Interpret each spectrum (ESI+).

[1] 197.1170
(197.117,9999) (precursor)
(179.107,6977) (C11H15O2+ (H2O lost))
(165.091,2085) (C10H13O2+ (CH4O lost))
(161.096,1649) (C11H13O+ (2 H2O lost))
(151.112,908) (C10H15O+ (CH2O2 lost))
(151.075,612) (C9H11O2+ (C2H6O lost))
(137.096,2264) (C9H13O+ (C2H4O2 lost))
(137.060,1199) (C8H9O2+ (C3H8O lost))
(135.117,2868) (C10H15+ (CH2O3 lost))
(133.101,1844) (C10H13+ (CH2O2 + H2O lost))
(123.081,2110) (C8H11O+ (C3H6O2 lost))
(119.086,1439) (C9H11+ (C2H6O3 lost))
(113.964,625)
(109.102,1127) (C8H13+ (C3H4O3 lost))
(109.065,711) (C7H9O+ (C4H8O2 lost))
(107.086,1827) (C8H11+ (C3H6O3 lost))
(105.070,630) (C8H9+ (C3H8O3 lost))
(95.086,1179) (C7H11+ (C4H6O3 lost))
(95.050,832) (C6H7O+ (C5H10O2 lost))
(93.070,758) (C7H9+ (C4H8O3 lost))
(81.070,649) (C6H9+ (C5H8O3 lost))
(57.071,940) (C4H9+ (C7H8O3 lost))
-> [M+H]+ of C11H16O3; a weak lead is Loliolide, CC1(C)CC(O)CC2(C)OC(=O)C=C12 or something close to it. Class: Benzofurans. It comes off at 880 s.
Ranked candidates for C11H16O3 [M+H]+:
  Loliolide, CC1(C)CC(O)CC2(C)OC(=O)C=C12 0.37
  other 0.63

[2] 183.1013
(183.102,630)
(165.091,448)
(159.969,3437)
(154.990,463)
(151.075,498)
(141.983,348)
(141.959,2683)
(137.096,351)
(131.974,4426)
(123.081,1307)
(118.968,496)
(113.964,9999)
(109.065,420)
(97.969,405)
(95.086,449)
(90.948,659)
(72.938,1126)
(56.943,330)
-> Best ion formula, uncertain: C10H15O3+. This spectrum alone may not be enough to confirm it. Some main peaks are unassigned, so the spectrum may be mixed. It comes off at 880 s.

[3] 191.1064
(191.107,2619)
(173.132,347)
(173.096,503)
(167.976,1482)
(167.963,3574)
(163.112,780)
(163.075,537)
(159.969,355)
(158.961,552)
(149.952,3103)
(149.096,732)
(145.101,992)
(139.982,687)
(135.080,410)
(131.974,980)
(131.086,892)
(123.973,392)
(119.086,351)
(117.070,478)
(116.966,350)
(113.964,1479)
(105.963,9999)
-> Best ion formula, uncertain: C12H15O2+. Some main peaks are unassigned, so the spectrum may be mixed. It comes off at 883 s.

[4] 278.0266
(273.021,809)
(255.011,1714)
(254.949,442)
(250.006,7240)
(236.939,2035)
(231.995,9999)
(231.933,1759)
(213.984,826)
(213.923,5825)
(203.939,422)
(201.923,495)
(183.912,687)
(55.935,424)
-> Reads as metal adduct ion. It comes off at 883 s.

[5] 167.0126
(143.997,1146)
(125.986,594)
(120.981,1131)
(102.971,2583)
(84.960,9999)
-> Reads as inorganic or metal-containing ion. It comes off at 883 s.

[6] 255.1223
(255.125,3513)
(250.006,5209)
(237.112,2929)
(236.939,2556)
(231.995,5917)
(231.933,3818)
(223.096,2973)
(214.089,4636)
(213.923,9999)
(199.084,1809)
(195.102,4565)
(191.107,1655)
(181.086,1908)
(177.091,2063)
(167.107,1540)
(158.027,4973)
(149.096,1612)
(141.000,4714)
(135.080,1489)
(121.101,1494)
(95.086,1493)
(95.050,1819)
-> Best ion formula, uncertain: C13H19O5+. This spectrum alone may not be enough to confirm it. It comes off at 886 s.

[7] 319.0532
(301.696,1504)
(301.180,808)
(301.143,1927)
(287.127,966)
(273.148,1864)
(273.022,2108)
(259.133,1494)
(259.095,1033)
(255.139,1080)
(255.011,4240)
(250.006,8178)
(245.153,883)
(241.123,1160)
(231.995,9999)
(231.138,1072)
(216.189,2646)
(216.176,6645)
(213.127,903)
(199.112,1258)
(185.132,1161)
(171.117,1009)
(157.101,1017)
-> No annotation. It comes off at 886 s.

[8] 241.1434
(241.143,2097) (precursor)
(227.127,1291) (C12H19O4+ (CH2 lost))
(223.133,2824) (C13H19O3+ (H2O lost))
(223.107,9999)
(209.081,1483)
(208.084,1368)
(205.122,1639) (C13H17O2+ (2 H2O lost))
(195.102,1825) (C11H15O3+ (C2H6O lost))
(181.122,1413) (C11H17O2+ (C2H4O2 lost))
(181.086,2693) (C10H13O3+ (C3H8O lost))
(167.070,2644) (C9H11O3+ (C4H10O lost))
(163.112,1739) (C11H15O+ (C2H6O3 lost))
(163.086,2267)
(163.075,1689) (C10H11O2+ (C3H10O2 lost))
(139.075,1301) (C8H11O2+ (C5H10O2 lost))
(135.117,1428) (C10H15+ (C3H6O4 lost))
(121.101,1731) (C9H13+ (C4H8O4 lost))
(121.065,1390) (C8H9O+ (C5H12O3 lost))
(111.044,1883) (C6H7O2+ (C7H14O2 lost))
(109.102,1534) (C8H13+ (C5H8O4 lost))
(107.086,1577) (C8H11+ (C5H10O4 lost))
(93.070,1479) (C7H9+ (C6H12O4 lost))
-> Likely formula C13H20O4 ([M+H]+, ion C13H21O4+). It comes off at 888 s.

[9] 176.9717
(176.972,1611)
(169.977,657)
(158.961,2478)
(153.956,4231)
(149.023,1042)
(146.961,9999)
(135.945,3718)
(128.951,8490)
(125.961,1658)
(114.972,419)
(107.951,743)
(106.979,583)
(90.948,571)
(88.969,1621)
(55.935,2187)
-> Reads as inorganic or metal-containing ion. It comes off at 891 s.

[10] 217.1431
(217.144,5439) (precursor)
(203.128,7221) (C10H19O4+ (CH2 lost))
(199.112,1438)
(175.112,1637)
(171.117,2450)
(161.026,4377)
(160.023,3393)
(157.101,2595)
(149.096,1992) (C10H13O+ (CH8O3 lost))
(144.000,6440)
(142.996,6640)
(139.112,9999) (C9H15O+ (C2H6O3 lost))
(125.096,7392) (C8H13O+ (C3H8O3 lost))
(121.101,6318) (C9H13+ (C2H8O4 lost))
(107.086,3864) (C8H11+ (C3H10O4 lost))
(97.102,6757) (C7H13+ (C4H8O4 lost))
(97.065,2408) (C6H9O+ (C5H12O3 lost))
(96.053,3073)
(95.050,2252) (C6H7O+ (C5H14O3 lost))
(93.070,2883) (C7H9+ (C4H12O4 lost))
(81.070,2519) (C6H9+ (C5H12O4 lost))
(69.071,3064) (C5H9+ (C6H12O4 lost))
-> Likely Undecanedioic acid, O=C(O)CCCCCCCCCC(=O)O or a close isomer (C11H20O4, [M+H]+). It comes off at 893 s.
Ranked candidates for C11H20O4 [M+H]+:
  Undecanedioic acid, O=C(O)CCCCCCCCCC(=O)O 0.28
  10-Methoxy-10-oxodecanoic acid, COC(=O)CCCCCCCCC(=O)O 0.26
  other 0.46

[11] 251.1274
(251.127,9999) (precursor)
(233.154,1254)
(233.117,2939) (C14H17O3+ (H2O lost))
(219.101,2531) (C13H15O3+ (CH4O lost))
(219.065,1225)
(218.198,5161)
(218.185,2176)
(205.122,2934) (C13H17O2+ (CH2O2 lost))
(191.143,1340)
(191.107,3413) (C12H15O2+ (C2H4O2 lost))
(191.070,1780) (C11H11O3+ (C3H8O lost))
(177.091,2312) (C11H13O2+ (C3H6O2 lost))
(173.096,1352) (C12H13O+ (C2H6O3 lost))
(163.112,1294) (C11H15O+ (C3H4O3 lost))
(149.096,1532) (C10H13O+ (C4H6O3 lost))
(145.101,1258) (C11H13+ (C3H6O4 lost))
(135.080,1542) (C9H11O+ (C5H8O3 lost))
(133.101,1205) (C10H13+ (C4H6O4 lost))
(131.086,1431) (C10H11+ (C4H8O4 lost))
(107.086,1416) (C8H11+ (C6H8O4 lost))
(95.086,1420) (C7H11+ (C7H8O4 lost))
(59.050,1742) (C3H7O+ (C11H12O3 lost))
-> Likely formula C14H18O4 ([M+H]+, ion C14H19O4+). It comes off at 894 s.
Ranked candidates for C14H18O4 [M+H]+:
  Trolox, Cc1c(C)c2c(c(C)c1O)CCC(C)(C(=O)O)O2 0.44
  other 0.56

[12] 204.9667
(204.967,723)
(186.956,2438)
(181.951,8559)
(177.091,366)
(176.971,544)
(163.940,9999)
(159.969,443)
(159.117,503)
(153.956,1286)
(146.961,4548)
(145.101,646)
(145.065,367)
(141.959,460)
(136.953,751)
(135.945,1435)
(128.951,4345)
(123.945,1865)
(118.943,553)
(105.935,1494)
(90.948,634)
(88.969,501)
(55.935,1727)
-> Reads as inorganic or metal-containing ion. It comes off at 895 s.

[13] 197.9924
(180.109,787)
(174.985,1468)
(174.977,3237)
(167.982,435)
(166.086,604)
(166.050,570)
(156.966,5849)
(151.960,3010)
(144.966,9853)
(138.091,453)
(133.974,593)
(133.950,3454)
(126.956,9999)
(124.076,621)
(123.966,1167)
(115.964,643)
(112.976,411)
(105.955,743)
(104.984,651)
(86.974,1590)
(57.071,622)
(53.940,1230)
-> Reads as inorganic or metal-containing ion. It comes off at 895 s.

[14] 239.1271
(239.127,9999) (precursor)
(221.117,4123) (C13H17O3+ (H2O lost))
(217.054,2174)
(217.040,5644)
(207.138,1344)
(207.102,2333) (C12H15O3+ (CH4O lost))
(203.107,1667) (C13H15O2+ (2 H2O lost))
(193.122,2405) (C12H17O2+ (CH2O2 lost))
(179.106,2990) (C11H15O2+ (C2H4O2 lost))
(179.070,1870) (C10H11O3+ (C3H8O lost))
(165.127,1290) (C11H17O+ (C2H2O3 lost))
(165.091,1678) (C10H13O2+ (C3H6O2 lost))
(163.075,1697) (C10H11O2+ (C3H8O2 lost))
(161.132,1520) (C12H17+ (CH2O4 lost))
(161.096,1872) (C11H13O+ (C2H6O3 lost))
(147.117,1329) (C11H15+ (C2H4O4 lost))
(133.101,2054) (C10H13+ (C3H6O4 lost))
(119.086,1455) (C9H11+ (C4H8O4 lost))
(109.065,1311) (C7H9O+ (C6H10O3 lost))
(105.070,1383) (C8H9+ (C5H10O4 lost))
(105.034,1761) (C7H5O+ (C6H14O3 lost))
(89.060,1479) (C4H9O2+ (C9H10O2 lost))
-> Likely formula C13H18O4 ([M+H]+, ion C13H19O4+). A better scan would help confirm this. It comes off at 896 s.

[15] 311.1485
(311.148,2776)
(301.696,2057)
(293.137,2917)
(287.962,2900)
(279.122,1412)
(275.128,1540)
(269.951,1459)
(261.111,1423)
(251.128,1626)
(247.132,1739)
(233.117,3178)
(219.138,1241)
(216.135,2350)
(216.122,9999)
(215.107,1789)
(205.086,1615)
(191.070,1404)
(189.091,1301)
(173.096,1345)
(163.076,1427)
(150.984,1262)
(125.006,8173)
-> Likely formula C16H22O6 ([M+H]+, ion C16H23O6+). It comes off at 899 s.

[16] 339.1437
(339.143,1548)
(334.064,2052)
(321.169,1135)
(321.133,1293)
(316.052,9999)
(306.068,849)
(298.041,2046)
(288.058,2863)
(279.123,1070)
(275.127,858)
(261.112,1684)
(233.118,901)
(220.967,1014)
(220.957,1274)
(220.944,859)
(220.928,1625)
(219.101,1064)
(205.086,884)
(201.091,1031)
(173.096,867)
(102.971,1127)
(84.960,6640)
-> Losses from the precursor: H2O to 321.133, C2H4O2 to 279.123. It comes off at 899 s.

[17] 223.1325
(223.133,6147) (precursor)
(205.122,2251) (C13H17O2+ (H2O lost))
(205.086,829)
(199.996,1295)
(191.070,1139)
(177.127,1346) (C12H17O+ (CH2O2 lost))
(177.091,1284) (C11H13O2+ (C2H6O lost))
(177.054,3408)
(165.091,1008) (C10H13O2+ (C3H6O lost))
(163.112,2939) (C11H15O+ (C2H4O2 lost))
(163.086,858)
(163.075,2529) (C10H11O2+ (C3H8O lost))
(149.096,1815) (C10H13O+ (C3H6O2 lost))
(149.060,1470) (C9H9O2+ (C4H10O lost))
(149.023,9999)
(145.101,949) (C11H13+ (C2H6O3 lost))
(135.117,779) (C10H15+ (C3H4O3 lost))
(135.080,2012) (C9H11O+ (C4H8O2 lost))
(121.101,1056) (C9H13+ (C4H6O3 lost))
(107.086,1407) (C8H11+ (C5H8O3 lost))
(105.070,903) (C8H9+ (C5H10O3 lost))
(95.086,908) (C7H11+ (C6H8O3 lost))
-> Likely formula C13H18O3 ([M+H]+, ion C13H19O3+). It comes off at 901 s.

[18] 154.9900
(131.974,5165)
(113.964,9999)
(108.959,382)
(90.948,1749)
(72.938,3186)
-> Reads as inorganic or metal-containing ion. It comes off at 902 s.

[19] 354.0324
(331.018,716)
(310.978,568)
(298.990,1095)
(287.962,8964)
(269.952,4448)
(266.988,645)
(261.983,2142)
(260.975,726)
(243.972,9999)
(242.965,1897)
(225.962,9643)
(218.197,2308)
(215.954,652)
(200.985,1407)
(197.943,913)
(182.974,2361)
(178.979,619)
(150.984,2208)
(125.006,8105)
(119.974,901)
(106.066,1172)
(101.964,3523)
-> Reads as inorganic or metal-containing ion. It comes off at 902 s.

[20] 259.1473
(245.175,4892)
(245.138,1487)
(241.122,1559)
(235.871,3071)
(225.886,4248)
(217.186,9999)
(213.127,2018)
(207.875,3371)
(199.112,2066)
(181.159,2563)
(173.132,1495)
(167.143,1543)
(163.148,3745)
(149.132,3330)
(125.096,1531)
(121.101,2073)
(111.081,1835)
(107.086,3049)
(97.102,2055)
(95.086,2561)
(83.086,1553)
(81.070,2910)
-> By mass alone: 167.143 C11H19O+, 163.148 C12H19+, 149.132 C11H17+, 125.096 C8H13O+, 121.101 C9H13+, 111.081 C7H11O+, 107.086 C8H11+, 97.102 C7H13+, 95.086 C7H11+, 83.086 C6H11+, 81.070 C6H9+. It comes off at 906 s.

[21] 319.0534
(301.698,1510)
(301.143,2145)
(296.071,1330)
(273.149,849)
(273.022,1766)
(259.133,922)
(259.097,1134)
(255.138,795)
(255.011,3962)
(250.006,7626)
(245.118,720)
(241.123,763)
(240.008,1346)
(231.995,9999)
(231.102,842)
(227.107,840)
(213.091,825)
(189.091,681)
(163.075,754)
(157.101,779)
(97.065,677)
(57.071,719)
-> By mass alone: 97.065 C6H9O+. It comes off at 907 s.

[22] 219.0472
(219.047,9999) (precursor)
(201.127,494)
(201.091,1568)
(191.107,892)
(177.967,944)
(177.091,844)
(175.112,1084)
(173.132,592)
(173.096,1312)
(172.952,573)
(159.117,855)
(159.080,1135) (C11H11O+ (COS lost))
(159.044,487) (C10H7O2+ (C2H4S lost))
(157.101,747)
(145.101,890)
(145.065,636) (C10H9O+ (C2H2OS lost))
(141.000,7309) (C6H5O2S+ (C6H6 lost))
(131.086,779) (C10H11+ (C2O2S lost))
(119.086,499) (C9H11+ (C3O2S lost))
(105.045,1501)
(95.050,5493) (C6H7O+ (C6H4OS lost))
(53.039,1119) (C4H5+ (C8H6O2S lost))
-> Tentatively Diphenylsulfone, O=S(=O)(c1ccccc1)c1ccccc1 (C12H10O2S, [M+H]+). Class: Benzene and substituted derivatives. It comes off at 908 s.
Ranked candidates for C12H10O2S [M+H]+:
  Diphenylsulfone, O=S(=O)(c1ccccc1)c1ccccc1 0.65
  other 0.35

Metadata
Source given for the study: Synechococcus and Environmental
Instrument: Q-Exactive HF
Preparation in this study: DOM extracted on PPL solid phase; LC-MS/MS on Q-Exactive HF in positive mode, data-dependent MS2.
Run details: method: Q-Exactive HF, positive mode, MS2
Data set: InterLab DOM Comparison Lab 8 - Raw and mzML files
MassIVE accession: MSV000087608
